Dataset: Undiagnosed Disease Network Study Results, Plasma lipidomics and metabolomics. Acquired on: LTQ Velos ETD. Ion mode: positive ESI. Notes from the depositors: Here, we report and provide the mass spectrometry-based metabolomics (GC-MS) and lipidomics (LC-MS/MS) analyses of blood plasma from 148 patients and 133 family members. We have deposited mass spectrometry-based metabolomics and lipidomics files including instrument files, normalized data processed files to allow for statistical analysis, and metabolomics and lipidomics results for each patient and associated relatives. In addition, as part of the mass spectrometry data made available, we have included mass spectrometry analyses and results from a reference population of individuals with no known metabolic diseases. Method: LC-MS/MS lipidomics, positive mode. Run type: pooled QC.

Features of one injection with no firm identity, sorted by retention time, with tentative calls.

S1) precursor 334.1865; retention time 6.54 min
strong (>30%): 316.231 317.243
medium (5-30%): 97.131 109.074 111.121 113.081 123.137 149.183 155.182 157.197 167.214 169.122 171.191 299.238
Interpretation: Ion formula C15H28NO7+; adduct and structure open. This scan alone may not settle the call.

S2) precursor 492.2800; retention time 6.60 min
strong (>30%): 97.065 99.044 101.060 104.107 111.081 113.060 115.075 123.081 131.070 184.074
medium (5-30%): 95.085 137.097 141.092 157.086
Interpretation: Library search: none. Tentative formulas, best first: C23H42NO10+, score 0.80. Under C23H42NO10+: fragments: 157.086 C8H13O3+, 141.092 C8H13O2+, 131.070 C6H11O3+, 123.081 C8H11O+, 115.075 C6H11O2+, 113.060 C6H9O2+, 111.081 C7H11O+, 101.060 C5H9O2+, 99.044 C5H7O2+, 97.065 C6H9O+, 95.085 C7H11+.

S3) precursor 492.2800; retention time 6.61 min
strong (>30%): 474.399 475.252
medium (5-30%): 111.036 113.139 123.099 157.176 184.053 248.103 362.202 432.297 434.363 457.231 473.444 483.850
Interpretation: Ion formula C23H42NO10+; adduct and structure open. This scan alone may not settle the call.

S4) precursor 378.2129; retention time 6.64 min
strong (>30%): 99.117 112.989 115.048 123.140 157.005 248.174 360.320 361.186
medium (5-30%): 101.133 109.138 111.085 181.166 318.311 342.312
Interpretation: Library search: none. No formula scored well. Precursor loses NH3 to 361.186. Low-mass fragments fit 101.133 C7H17+, 99.117 C7H15+.

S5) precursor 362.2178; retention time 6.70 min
strong (>30%): 97.065 [C6H9O+] 99.044 [C5H7O2+] 101.060 [C5H9O2+] 113.060 [C6H9O2+] 115.075 [C6H11O2+]
medium (5-30%): 93.070 [C7H9+] 95.085 [C7H11+] 109.101 [C8H13+] 111.081 [C7H11O+] 123.081 [C8H11O+] 131.071 [C6H11O3+] 157.087 [C8H13O3+] 237.737 255.313
Interpretation: Likely formula C17H28O7 ([M+NH4]+, ion C17H32NO7+).

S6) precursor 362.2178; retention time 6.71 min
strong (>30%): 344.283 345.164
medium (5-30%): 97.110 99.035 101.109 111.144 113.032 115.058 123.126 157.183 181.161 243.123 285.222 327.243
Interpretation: Ion formula C17H32NO7+; adduct and structure open. This scan alone may not settle the call.

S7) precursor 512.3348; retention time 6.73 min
strong (>30%): 104.107 [C5H14NO+] 184.074 [C5H15NO4P+] 512.335 [precursor]
medium (5-30%): 494.325 [C24H49NO7P+ loss of H2O]
weak (<5%): 125.000 258.111 [C8H21NO6P+] 329.270
Interpretation: Tentatively the lipid LPC 16:0;O (C24H50NO8P, [M+H]+).

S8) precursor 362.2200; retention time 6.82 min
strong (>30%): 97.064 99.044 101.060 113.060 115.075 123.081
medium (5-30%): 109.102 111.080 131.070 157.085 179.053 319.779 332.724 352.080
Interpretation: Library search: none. No formula scored well. Low-mass fragments fit 123.081 C8H11O+, 113.060 C6H9O2+, 109.102 C8H13+, 101.060 C5H9O2+.

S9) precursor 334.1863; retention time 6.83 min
strong (>30%): 97.064 [C6H9O+] 99.044 [C5H7O2+] 101.060 [C5H9O2+] 109.064 [C7H9O+] 113.060 [C6H9O2+] 115.076 [C6H11O2+] 123.081 [C8H11O+] 131.071 [C6H11O3+] 157.086 [C8H13O3+] 169.086 [C9H13O3+] 215.128 [C11H19O4+]
medium (5-30%): 153.055 [C8H9O3+] 185.930 232.119 [C10H18NO5+]
Interpretation: Tentative composition C15H28NO7+. This spectrum alone may not be enough to confirm it.

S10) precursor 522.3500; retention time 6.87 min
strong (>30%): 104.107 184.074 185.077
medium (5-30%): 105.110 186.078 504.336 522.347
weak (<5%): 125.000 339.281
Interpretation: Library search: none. Tentative formulas, best first: C26H49N3NaO6+, score 0.09. Low-mass fragments fit 104.107 C5H14NO+.

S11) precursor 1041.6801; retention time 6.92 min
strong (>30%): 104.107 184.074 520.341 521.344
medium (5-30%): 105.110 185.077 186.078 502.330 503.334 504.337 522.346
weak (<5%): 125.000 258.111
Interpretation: Tentative composition C52H101N2O14P2+. The selected precursor is its M+2 isotope peak.

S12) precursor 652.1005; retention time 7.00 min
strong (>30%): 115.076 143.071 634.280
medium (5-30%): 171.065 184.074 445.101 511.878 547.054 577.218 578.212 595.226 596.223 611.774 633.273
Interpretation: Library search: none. No formula scored well. Low-mass fragments fit 143.071 C7H11O3+, 115.076 C6H11O2+.

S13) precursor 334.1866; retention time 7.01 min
strong (>30%): 97.065 [C6H9O+] 99.044 [C5H7O2+] 101.060 [C5H9O2+] 109.066 [C7H9O+] 113.059 [C6H9O2+] 115.075 [C6H11O2+] 123.081 [C8H11O+] 123.117 [C9H15+] 131.070 [C6H11O3+] 149.061 [C9H9O2+] 169.087 [C9H13O3+] 215.129 [C11H19O4+]
medium (5-30%): 95.085 [C7H11+] 240.217
Interpretation: Likely formula C15H24O7 ([M+NH4]+, ion C15H28NO7+). This scan alone may not settle the call.

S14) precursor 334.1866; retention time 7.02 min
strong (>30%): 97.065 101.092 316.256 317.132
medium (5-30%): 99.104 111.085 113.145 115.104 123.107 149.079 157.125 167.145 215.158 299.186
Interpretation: Ion formula C15H28NO7+; adduct and structure open. This scan alone may not settle the call.

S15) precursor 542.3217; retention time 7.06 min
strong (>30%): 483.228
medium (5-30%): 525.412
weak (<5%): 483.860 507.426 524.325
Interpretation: Ion formula C26H50NNaO7P+; adduct and structure open. This scan alone may not settle the call. Much of the strong signal is not assigned to this ion.
